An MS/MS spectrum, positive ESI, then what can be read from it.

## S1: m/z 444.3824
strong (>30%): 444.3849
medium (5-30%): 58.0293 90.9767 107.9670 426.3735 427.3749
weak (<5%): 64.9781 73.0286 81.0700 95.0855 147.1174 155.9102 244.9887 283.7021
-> Ion formula probably C29H50NO2+. A better scan would help confirm this. Retention time: 406 s.
Annotated peaks: 444.3849 precursor | 426.3735 C29H48NO+ loss of H2O | 147.1174 C11H15+ | 95.0855 C7H11+ | 81.0700 C6H9+ | 73.0286 C3H5O2+ | 58.0293 C2H4NO+
Structure candidates for C29H49NO2 [M+H]+, most likely first: COC1CCC2(C)C3CCC4(C)C(C(C)CCCC(C)C)CCC4C3CC(C#N)C2(O)C1: 14% | CCC(CCC(C)C1CCC2C(CC#N)C(C3(C)CCC(O)CC3=O)CCC12C)C(C)C: 6% | other: 80%

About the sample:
Species: Homo sapiens
Mass spectrometer: Q Exactive
Study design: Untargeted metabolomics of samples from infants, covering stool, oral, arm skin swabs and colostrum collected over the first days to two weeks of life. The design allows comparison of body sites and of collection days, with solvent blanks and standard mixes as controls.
Material: feces
Extract: ethanol-water (9:1)
Method: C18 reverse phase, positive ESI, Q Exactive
